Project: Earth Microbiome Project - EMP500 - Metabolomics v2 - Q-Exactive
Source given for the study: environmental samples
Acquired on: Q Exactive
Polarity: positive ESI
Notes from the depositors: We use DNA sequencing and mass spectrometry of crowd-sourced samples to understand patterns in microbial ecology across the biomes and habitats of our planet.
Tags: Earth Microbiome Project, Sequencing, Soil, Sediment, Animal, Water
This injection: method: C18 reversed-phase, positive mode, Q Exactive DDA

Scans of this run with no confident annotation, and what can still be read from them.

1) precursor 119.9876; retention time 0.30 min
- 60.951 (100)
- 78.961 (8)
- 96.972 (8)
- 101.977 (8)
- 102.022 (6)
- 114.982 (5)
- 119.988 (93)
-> Reads as inorganic or metal-containing ion. Estimated probability 0.80.

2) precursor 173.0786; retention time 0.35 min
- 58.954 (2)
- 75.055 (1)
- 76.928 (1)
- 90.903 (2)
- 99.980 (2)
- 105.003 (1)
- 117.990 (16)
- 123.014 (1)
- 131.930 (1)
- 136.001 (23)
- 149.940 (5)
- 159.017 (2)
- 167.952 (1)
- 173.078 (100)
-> The ion is C6H14NaO4+. Another ion of the same compound would help confirm this.

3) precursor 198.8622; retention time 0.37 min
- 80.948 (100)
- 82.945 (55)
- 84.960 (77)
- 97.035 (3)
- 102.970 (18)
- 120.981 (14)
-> Reads as inorganic or metal-containing ion. Estimated probability 0.80.

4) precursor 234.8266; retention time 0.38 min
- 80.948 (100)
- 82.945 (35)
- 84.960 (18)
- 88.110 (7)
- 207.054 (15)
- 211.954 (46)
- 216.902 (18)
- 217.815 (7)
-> Reads as inorganic or metal-containing ion. Estimated probability 0.80.

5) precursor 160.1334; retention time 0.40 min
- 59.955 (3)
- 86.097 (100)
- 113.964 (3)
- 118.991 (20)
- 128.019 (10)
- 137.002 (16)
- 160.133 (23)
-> Tentative composition C8H18NO2+. Estimated probability 0.84.

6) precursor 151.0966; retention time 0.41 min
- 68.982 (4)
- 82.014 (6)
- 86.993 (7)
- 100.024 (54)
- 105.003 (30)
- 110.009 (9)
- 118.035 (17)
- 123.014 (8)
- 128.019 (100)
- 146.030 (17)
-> The ion is C6H15O4+. Some main peaks are unassigned, so the spectrum may be mixed.

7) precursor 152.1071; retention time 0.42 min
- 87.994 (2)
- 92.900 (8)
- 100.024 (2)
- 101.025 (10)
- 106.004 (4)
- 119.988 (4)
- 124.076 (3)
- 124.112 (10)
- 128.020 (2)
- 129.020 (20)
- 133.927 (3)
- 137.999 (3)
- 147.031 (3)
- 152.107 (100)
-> Mass differences fit CO to 124.112, C2H4 to 124.076. Assigned ions: 124.112 C8H14N+, 124.076 C7H10NO+. Tentative composition C9H14NO+.

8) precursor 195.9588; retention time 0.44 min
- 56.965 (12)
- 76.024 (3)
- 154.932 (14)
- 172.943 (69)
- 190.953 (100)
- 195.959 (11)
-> Reads as inorganic or metal-containing ion. Estimated probability 0.80.

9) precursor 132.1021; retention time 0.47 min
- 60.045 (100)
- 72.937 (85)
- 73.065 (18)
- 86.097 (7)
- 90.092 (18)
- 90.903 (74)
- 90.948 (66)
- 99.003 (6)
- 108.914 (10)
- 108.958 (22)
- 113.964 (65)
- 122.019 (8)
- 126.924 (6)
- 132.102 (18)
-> Mass differences fit C2H2O to 90.092. Main product ions: 73.065 C4H9O+, 60.045 C2H6NO+. Ion C6H14NO2+, likely [M+H]+ of C6H13NO2; structure open. Some main peaks are unassigned, so the spectrum may be mixed.

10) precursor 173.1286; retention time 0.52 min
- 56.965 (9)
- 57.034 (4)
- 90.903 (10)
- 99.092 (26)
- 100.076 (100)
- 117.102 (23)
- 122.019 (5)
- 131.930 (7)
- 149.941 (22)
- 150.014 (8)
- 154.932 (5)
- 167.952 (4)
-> Tentatively N-[2-(propanoylamino)ethyl]propanamide, CCC(=O)NCCNC(=O)CC (C8H16N2O2, [M+H]+). Likely class: Carboxylic acids and derivatives. Estimated probability 0.63.
Ranked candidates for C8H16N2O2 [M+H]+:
- N-[2-(propanoylamino)ethyl]propanamide, CCC(=O)NCCNC(=O)CC 63%
- other 37%

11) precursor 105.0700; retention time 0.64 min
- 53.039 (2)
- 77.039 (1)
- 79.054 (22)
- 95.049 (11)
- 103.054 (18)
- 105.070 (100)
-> Peaks explained: 79.054 C6H7+, 53.039 C4H5+. The ion is C8H9+.

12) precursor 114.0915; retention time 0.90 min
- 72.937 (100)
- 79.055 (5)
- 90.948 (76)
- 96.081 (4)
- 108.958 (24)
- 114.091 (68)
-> Tentative composition C6H12NO+. Some main peaks are unassigned, so the spectrum may be mixed.

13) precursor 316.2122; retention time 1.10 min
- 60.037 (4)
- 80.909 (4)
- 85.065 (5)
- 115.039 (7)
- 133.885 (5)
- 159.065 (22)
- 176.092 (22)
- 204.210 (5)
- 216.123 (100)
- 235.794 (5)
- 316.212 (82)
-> Assigned ions: 216.123 C10H18NO4+, 176.092 C7H14NO4+, 159.065 C7H11O4+, 115.039 C5H7O3+. Tentatively COC(=O)CCC(=O)OCCN1C(C)(C)CC(O)CC1(C)C (C16H29NO5, [M+H]+). Estimated probability 0.63.
Ranked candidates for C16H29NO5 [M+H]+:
- COC(=O)CCC(=O)OCCN1C(C)(C)CC(O)CC1(C)C 63%
- C=C(CC(=O)OC)OOCCN1C(C)(C)CC(O)CC1(C)C 6%
- COC(=O)CCC(=O)OCCN1C(C)(C)CCC(O)C1(C)C 3%
- other 28%

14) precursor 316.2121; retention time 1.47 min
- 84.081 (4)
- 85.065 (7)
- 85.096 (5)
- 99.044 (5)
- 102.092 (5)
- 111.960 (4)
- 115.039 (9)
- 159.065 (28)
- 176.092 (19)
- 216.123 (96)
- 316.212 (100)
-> Tentatively COC(=O)CCC(=O)OCCN1C(C)(C)CC(O)CC1(C)C (C16H29NO5, [M+H]+). Estimated probability 0.65.
Ranked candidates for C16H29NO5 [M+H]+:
- COC(=O)CCC(=O)OCCN1C(C)(C)CC(O)CC1(C)C 65%
- C=C(CC(=O)OC)OOCCN1C(C)(C)CC(O)CC1(C)C 6%
- COC(=O)CCC(=O)OCCN1C(C)(C)CCC(O)C1(C)C 3%
- other 26%

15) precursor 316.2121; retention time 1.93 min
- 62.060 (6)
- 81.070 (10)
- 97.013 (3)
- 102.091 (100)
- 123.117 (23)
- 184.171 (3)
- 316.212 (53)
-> Assigned ions: 123.117 C9H15+, 102.091 C5H12NO+. Ion C16H30NO5+, likely [M+H]+ of C16H29NO5; structure open. Likely class: Fatty Acyls. Estimated probability 0.88.
Ranked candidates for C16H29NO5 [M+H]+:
- COC(=O)CCC(=O)OCCN1C(C)(C)CC(O)CC1(C)C 11%
- CC1(C)CC(OC(=O)CCCC(=O)O)CC(C)(C)N1CCO (in silico) 3%
- COC(=O)CCC(=O)OC1CC(C)(C)N(CCO)C(C)(C)C1 (in silico) 3%
- other 83%

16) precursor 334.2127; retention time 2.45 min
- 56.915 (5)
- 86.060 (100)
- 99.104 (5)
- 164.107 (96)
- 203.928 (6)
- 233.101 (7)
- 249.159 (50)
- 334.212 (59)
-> Assigned ions: 249.159 C14H21N2O2+, 164.107 C10H14NO+, 86.060 C4H8NO+. Ion C18H28N3O3+, likely [M+H]+ of C18H27N3O3; structure open. Estimated probability 0.82.

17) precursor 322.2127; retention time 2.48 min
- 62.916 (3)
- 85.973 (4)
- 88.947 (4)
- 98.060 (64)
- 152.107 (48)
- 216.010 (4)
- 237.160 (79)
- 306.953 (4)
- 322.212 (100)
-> Ion C17H28N3O3+, likely [M+H]+ of C17H27N3O3; structure open. Estimated probability 0.73.

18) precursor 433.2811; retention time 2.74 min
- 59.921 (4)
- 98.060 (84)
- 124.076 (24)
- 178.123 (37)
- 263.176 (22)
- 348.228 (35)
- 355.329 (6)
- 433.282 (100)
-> Assigned ions: 348.228 C19H30N3O3+, 178.123 C11H16NO+, 98.060 C5H8NO+. Likely O=C1CCCN1CCC(CC(CCN1CCCC1=O)N1CCCC1=O)N1CCCC1=O (C23H36N4O4, [M+H]+). Estimated probability 0.70.
Ranked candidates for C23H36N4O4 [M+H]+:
- O=C1CCCN1CCC(CC(CCN1CCCC1=O)N1CCCC1=O)N1CCCC1=O 70%
- other 30%

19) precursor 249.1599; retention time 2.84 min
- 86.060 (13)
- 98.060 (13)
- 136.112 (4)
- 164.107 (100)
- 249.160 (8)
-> Fragment formulas: 164.107 C10H14NO+, 98.060 C5H8NO+. Ion C14H21N2O2+, likely [M+H]+ of C14H20N2O2; structure open. Estimated probability 0.84.

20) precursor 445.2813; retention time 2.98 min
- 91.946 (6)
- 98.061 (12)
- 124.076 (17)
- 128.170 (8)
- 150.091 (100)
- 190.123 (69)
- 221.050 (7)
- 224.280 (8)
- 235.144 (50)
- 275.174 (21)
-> Small ions: 150.091 C9H12NO+, 124.076 C7H10NO+, 98.061 C5H8NO+. Candidate ion formulas, none certain: C24H37N4O4+ 0.24.

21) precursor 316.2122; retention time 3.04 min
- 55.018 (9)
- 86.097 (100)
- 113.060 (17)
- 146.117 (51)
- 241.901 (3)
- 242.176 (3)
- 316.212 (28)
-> Ion C16H30NO5+, likely [M+H]+ of C16H29NO5; structure open. This scan alone may not settle the call. Estimated probability 0.83.
Ranked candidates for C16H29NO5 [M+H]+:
- CC(C)CC(NC(=O)CCCCCCCCC(=O)O)C(=O)O (in silico) 8%
- CCC(C)C(NC(=O)CCCCCCCCC(=O)O)C(=O)O (in silico) 4%
- other 88%

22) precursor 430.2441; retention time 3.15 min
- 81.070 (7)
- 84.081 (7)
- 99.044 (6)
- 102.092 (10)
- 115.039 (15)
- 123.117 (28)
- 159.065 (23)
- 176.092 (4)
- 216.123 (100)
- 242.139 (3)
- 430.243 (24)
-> Peaks explained: 216.123 C10H18NO4+, 159.065 C7H11O4+, 123.117 C9H15+, 115.039 C5H7O3+. Likely COC(=O)CCC(=O)OCCN1C(C)(C)CC(OC(=O)CCC(=O)OC)CC1(C)C (C21H35NO8, [M+H]+). Likely class: Carboxylic acids and derivatives. Estimated probability 0.78.
Ranked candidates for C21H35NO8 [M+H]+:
- COC(=O)CCC(=O)OCCN1C(C)(C)CC(OC(=O)CCC(=O)OC)CC1(C)C 78%
- other 22%

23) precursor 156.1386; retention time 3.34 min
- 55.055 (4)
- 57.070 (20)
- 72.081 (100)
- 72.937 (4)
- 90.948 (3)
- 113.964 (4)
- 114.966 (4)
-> Fragments: 72.081 C4H10N+, 57.070 C4H9+. Ion C9H18NO+, likely [M+H]+ of C9H17NO; structure open. Estimated probability 0.72.

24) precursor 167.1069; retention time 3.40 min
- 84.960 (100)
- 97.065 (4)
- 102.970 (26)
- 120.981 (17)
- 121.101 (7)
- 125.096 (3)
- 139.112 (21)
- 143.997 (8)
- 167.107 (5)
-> Mass differences fit CO to 139.112. Fragment formulas: 139.112 C9H15O+, 121.101 C9H13+. The ion is C10H15O2+. Some main peaks are unassigned, so the spectrum may be mixed.

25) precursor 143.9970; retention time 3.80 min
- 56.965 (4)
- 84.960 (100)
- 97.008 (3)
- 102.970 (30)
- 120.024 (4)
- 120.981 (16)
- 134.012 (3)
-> Probably not a sample metabolite as such: calcium adduct ion, CaC4H5N2Na+. Estimated probability 0.80.

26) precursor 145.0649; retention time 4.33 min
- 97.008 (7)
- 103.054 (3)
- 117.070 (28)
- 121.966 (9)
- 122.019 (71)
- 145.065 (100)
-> Mass differences fit CO to 117.070. The ion is C10H9O+. Possibly formed in the source.

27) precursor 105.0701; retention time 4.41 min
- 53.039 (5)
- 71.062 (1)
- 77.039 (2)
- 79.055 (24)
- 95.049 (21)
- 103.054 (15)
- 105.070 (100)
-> Assigned ions: 79.055 C6H7+, 77.039 C6H5+, 53.039 C4H5+. The ion is C8H9+.

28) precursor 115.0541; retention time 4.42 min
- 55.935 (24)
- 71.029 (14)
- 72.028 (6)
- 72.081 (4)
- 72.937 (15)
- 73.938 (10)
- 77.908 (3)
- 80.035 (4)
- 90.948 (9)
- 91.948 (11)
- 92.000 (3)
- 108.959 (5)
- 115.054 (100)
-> Reads as inorganic or metal-containing ion. This scan alone may not settle the call. Estimated probability 0.78.

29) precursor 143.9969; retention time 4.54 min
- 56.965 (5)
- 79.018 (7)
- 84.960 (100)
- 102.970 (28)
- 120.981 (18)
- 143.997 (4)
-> Reads as inorganic or metal-containing ion. Estimated probability 0.80.
